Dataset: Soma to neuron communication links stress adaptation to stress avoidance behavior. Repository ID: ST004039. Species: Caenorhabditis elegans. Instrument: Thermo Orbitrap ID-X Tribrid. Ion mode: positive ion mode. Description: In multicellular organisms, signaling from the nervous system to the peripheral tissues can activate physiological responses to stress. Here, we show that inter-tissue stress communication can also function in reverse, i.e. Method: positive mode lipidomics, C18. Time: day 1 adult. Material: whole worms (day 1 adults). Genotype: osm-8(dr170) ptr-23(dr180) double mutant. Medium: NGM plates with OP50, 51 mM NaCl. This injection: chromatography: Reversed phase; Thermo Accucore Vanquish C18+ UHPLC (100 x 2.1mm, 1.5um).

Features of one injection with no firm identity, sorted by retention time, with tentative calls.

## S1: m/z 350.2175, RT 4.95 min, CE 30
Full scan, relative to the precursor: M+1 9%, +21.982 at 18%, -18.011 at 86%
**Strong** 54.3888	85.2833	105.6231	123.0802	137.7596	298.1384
Ion formula probably C16H32NO7+. This scan alone may not settle the call. Some main peaks are unassigned, so the spectrum may be mixed.

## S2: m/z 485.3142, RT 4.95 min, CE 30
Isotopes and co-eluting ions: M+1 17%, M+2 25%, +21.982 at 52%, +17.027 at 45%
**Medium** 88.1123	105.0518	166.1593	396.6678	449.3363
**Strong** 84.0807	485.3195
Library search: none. No confident formula. Mass differences fit HCl to 449.3363. Fragments with one fitting formula: 88.1123 C5H14N+, 84.0807 C5H10N+. Often a marker: 84.0807 (lysine or pipecolate immonium); isomers are possible.

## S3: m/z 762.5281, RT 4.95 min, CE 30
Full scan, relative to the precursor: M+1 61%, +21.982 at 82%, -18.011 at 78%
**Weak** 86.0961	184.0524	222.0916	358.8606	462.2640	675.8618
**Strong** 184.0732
Ion formula C40H77NO10P+; adduct and structure open. Likely class: Glycerophospholipids. Estimated probability 0.93.
Peak formulas, by exact mass: m/z 184.0732 C5H15NO4P+; m/z 86.0961 C5H12N+

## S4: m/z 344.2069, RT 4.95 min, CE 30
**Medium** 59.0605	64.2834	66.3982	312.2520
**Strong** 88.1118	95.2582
Ion formula probably C17H30NO6+. Another ion of the same compound would help confirm this. Some main peaks are unassigned, so the spectrum may be mixed. The spectrum may be mixed.

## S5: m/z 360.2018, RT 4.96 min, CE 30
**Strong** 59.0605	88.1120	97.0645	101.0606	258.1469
Ion formula probably C17H30NO7+. Another ion of the same compound would help confirm this. The spectrum may be mixed.

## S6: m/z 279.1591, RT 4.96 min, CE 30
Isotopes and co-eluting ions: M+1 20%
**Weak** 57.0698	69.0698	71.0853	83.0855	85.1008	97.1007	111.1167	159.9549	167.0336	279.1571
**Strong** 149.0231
Likely formula C16H22O4 ([M+H]+, ion C16H23O4+). Likely class: Benzene and substituted derivatives. Estimated probability 0.95.
Peak formulas, by exact mass: m/z 279.1571 C16H23O4+ (precursor); m/z 149.0231 C8H5O3+; m/z 111.1167 C8H15+; m/z 97.1007 C7H13+; m/z 83.0855 C6H11+; m/z 69.0698 C5H9+; m/z 57.0698 C4H9+
Possible structures for C16H22O4 [M+H]+ (probability): Dibutyl phthalate, CCCCOC(=O)c1ccccc1C(=O)OCCCC, p=0.30; Diisobutyl phthalate, CC(C)COC(=O)c1ccccc1C(=O)OCC(C)C, p=0.08; other, p=0.62

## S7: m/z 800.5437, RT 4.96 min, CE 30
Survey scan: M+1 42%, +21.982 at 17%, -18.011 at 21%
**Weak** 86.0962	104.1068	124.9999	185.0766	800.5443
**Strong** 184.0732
Likely formula C43H78NO10P ([M+H]+, ion C43H79NO10P+). Likely class: Glycerophospholipids. Estimated probability 0.78.
Peak formulas, by exact mass: m/z 800.5443 C43H79NO10P+ (precursor); m/z 184.0732 C5H15NO4P+

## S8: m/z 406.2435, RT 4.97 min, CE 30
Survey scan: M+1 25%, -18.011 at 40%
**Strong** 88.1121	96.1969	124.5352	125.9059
Ion formula probably C19H36NO8+. This scan alone may not settle the call. Some main peaks are unassigned, so the spectrum may be mixed.
